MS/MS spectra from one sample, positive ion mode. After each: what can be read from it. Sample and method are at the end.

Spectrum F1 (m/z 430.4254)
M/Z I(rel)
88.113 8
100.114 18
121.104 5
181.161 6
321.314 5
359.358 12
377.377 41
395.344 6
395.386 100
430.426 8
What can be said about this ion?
The ion is C26H56NO3+. This scan alone may not settle the call. Retention time: 220 s.

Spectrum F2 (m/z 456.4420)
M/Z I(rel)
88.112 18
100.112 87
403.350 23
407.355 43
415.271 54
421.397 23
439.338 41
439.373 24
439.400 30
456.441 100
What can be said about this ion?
Tentative composition C28H58NO3+. This scan alone may not settle the call. Retention time: 220 s.

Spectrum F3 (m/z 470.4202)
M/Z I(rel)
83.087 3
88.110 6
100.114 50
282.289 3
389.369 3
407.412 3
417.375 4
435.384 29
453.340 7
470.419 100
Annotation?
The ion is C28H56NO4+. This scan alone may not settle the call. Retention time: 221 s.

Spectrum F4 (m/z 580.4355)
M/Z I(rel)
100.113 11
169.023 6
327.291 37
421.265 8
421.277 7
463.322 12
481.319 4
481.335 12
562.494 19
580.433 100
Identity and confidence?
Likely the lipid PE O-25:0 (C30H62NO7P, [M+H]+). Retention time: 223 s.

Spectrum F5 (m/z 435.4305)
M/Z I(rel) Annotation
55.057 5
83.086 15 C6H11+
88.117 3
100.113 100 C6H14N+
184.070 7
352.189 5
352.213 8
417.325 3
417.369 3
435.433 89 precursor
Which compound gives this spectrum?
Tentative composition C28H55N2O+. This scan alone may not settle the call. Retention time: 227 s.

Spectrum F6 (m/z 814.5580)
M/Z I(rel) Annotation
184.073 13 C5H15NO4P+
714.469 1 C38H69NO9P+
796.547 15 C44H79NO9P+ (H2O lost)
814.557 100 precursor
Annotation?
Ion C44H81NO10P+, likely [M+H]+ of C44H80NO10P; structure open. Class: Glycerophospholipids. Retention time: 229 s.

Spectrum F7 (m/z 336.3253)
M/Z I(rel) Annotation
69.072 9
95.084 7
123.116 8 C9H15+
150.034 14
207.115 8
240.235 19
253.176 8
301.281 22
319.300 80 C22H39O+ (NH3 lost)
336.328 100 precursor
Identity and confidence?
Tentative composition C22H42NO+. Retention time: 229 s.

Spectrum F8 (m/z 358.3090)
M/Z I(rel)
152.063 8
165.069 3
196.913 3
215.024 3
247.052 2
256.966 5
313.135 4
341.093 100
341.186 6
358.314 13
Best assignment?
Tentative composition C22H41NNaO+. Another ion of the same compound would help confirm this. Much of the strong signal is not assigned to this ion. Retention time: 229 s.

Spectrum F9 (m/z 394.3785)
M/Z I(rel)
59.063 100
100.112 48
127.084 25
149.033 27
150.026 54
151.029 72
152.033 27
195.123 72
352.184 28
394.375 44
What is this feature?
By mass alone: 100.112 C6H14N+. No formula scored well. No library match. Retention time: 230 s.

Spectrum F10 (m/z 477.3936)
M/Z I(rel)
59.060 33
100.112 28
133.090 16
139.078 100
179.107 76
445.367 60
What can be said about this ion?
By mass alone: 100.112 C6H14N+, 59.060 C2H7N2+. No formula scored well. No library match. Retention time: 230 s.

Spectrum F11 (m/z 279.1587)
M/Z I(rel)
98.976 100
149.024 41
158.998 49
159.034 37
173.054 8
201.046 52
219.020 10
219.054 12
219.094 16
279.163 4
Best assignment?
Tentative composition C16H23O4+. May be an in-source fragment. Much of the strong signal is not assigned to this ion. Retention time: 232 s.

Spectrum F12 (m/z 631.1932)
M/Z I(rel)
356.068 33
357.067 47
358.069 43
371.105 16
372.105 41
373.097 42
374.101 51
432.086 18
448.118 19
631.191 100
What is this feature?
Tentative formulas, best first: C21H35N4O18+ (93% of fragment height). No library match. Retention time: 233 s.

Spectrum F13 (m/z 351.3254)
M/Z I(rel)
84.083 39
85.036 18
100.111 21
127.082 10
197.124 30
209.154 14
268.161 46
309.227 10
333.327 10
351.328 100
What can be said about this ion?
Tentative composition C23H43O2+. Another ion of the same compound would help confirm this. Retention time: 237 s.

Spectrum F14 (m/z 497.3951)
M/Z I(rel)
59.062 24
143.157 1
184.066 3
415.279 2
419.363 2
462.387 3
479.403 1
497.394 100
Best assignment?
The ion is C28H53N2O5+. Another ion of the same compound would help confirm this. Retention time: 238 s.

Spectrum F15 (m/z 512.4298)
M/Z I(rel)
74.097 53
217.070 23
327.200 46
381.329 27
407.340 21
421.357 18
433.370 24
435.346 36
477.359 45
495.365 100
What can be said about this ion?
By mass alone: 74.097 C4H12N+. No formula scored well. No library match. Retention time: 238 s.

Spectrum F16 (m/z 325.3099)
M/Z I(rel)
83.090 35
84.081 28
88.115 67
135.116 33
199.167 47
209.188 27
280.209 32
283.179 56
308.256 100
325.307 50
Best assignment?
By mass alone: 84.081 C5H10N+. Possible markers: 84.081 (lysine or pipecolate immonium). No formula scored well. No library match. Retention time: 240 s.

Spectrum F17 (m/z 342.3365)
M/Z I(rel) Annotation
135.116 9
213.185 9 C13H25O2+
227.200 9 C14H27O2+
241.212 11
255.231 10
269.248 9 C17H33O2+ (C4H11N lost)
289.288 8
307.298 20
325.311 100 C21H41O2+ (NH3 lost)
342.337 45 precursor
What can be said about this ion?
The ion is C21H44NO2+. This scan alone may not settle the call. Retention time: 240 s.
Chance of each structure for C21H40O2 [M+NH4]+: 10-[(1R,2S)-2-octylcyclopropyl]decanoic acid, CCCCCCCCC1CC1CCCCCCCCCC(=O)O: 0.09 | not listed: 0.91

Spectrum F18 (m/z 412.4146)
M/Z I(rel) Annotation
83.085 9 C6H11+
88.076 21 C4H10NO+
88.113 62 C5H14N+
100.112 100 C6H14N+
313.181 4
313.254 4
325.294 4
395.354 6
395.401 9
412.416 22 precursor
Which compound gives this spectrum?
Ion C26H54NO2+, likely [M+H]+ of C26H53NO2; structure open. Retention time: 240 s.
Chance of each structure for C26H53NO2 [M+H]+: CCCCCCCCCCCCCCCCCCCC(=O)NCCCCCCO (in silico): 0.18 | N-(1-hydroxyhexan-2-yl)icosanamide, CCCCCCCCCCCCCCCCCCCC(=O)NC(CO)CCCC: 0.11 | not listed: 0.71

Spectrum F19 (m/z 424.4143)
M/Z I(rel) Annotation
55.058 6
83.090 7
88.111 6
100.113 100 C6H14N+
133.083 5
208.167 5
239.149 24
325.286 40
407.336 12
424.414 72 precursor
Best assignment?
Tentative composition C27H54NO2+. Retention time: 240 s.

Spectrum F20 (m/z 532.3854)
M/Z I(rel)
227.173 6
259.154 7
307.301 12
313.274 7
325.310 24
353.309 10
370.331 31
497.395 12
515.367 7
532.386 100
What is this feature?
No formula scored well. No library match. Retention time: 241 s.

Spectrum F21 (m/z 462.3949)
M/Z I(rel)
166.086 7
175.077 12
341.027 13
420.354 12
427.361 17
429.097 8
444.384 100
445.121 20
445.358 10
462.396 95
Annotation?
Precursor loses H2O + NH3 to 427.361. Tentative formulas, best first: C29H52NO3+ (34% of fragment height). Top candidate: [M+H]+ of C29H51NO3. Assuming C29H52NO3+: peaks explained: 444.384 C29H50NO2+, 166.086 C9H12NO2+. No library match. Retention time: 243 s.

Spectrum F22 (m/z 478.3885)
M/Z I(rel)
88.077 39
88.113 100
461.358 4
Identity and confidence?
The ion is C29H52NO4+. This scan alone may not settle the call. Retention time: 243 s.

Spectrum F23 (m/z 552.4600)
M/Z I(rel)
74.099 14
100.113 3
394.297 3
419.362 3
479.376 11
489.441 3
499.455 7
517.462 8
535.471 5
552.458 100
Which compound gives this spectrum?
By mass alone: 100.113 C6H14N+. No formula scored well. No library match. Retention time: 247 s.

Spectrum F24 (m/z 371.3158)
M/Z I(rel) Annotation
55.059 7
59.063 8
71.091 10
101.063 19
111.044 38 C6H7O2+
129.056 100 C6H9O3+
147.066 31 C6H11O4+
241.175 23
259.187 39
371.316 93 precursor
Best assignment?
The ion is C22H43O4+. Class: Fatty Acyls. This scan alone may not settle the call. Retention time: 248 s.

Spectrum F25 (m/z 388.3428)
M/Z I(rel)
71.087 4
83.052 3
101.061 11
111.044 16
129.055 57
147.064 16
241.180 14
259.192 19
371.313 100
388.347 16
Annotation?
Tentative composition C22H46NO4+. Another ion of the same compound would help confirm this. Retention time: 248 s.

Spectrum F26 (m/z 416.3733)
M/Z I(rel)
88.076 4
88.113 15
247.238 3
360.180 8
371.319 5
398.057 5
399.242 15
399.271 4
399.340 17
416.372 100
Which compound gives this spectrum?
By mass alone: 88.113 C5H14N+, 88.076 C4H10NO+. No formula scored well. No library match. Retention time: 248 s.

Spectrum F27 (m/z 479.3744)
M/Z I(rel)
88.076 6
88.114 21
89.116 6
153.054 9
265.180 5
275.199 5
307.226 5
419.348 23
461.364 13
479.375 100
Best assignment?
Tentative composition C29H51O5+. May be an in-source fragment. Retention time: 248 s.

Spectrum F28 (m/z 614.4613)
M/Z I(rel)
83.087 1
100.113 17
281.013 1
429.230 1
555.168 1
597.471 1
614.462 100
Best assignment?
By mass alone: 100.113 C6H14N+. Tentative formulas, best first: C34H64NO8+ (47% of fragment height). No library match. Retention time: 252 s.

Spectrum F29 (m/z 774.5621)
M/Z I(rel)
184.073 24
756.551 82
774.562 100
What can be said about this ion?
Tentative composition C42H81NO9P+. This scan alone may not settle the call. Retention time: 259 s.

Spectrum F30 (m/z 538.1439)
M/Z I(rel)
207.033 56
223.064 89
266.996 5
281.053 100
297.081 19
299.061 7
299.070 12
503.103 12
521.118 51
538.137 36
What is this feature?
Reads as siloxane background ion. Retention time: 261 s.

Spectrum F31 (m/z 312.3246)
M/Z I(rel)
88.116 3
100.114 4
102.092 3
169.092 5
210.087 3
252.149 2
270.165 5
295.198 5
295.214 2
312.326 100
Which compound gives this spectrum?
Tentative composition C20H42NO+. May be an in-source fragment. Retention time: 263 s.

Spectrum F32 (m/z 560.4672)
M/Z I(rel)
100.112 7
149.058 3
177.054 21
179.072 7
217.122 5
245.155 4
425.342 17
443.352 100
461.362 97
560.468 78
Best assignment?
Tentative formulas, best first: C35H62NO4+ (66% of fragment height). Assuming C35H62NO4+: main product ions: 461.362 C29H49O4+, 443.352 C29H47O3+, 217.122 C14H17O2+, 179.072 C10H11O3+, 177.054 C10H9O3+. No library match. Retention time: 264 s.

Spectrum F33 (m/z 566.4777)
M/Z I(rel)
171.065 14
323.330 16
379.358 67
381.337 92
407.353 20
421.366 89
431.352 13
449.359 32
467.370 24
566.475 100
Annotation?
No formula scored well. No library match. Retention time: 264 s.

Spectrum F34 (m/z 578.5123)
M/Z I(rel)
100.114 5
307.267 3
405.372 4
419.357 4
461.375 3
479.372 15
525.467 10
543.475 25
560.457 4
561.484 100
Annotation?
The ion is C36H68NO4+. This scan alone may not settle the call. Retention time: 264 s.

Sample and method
Run type: pooled QC
Method: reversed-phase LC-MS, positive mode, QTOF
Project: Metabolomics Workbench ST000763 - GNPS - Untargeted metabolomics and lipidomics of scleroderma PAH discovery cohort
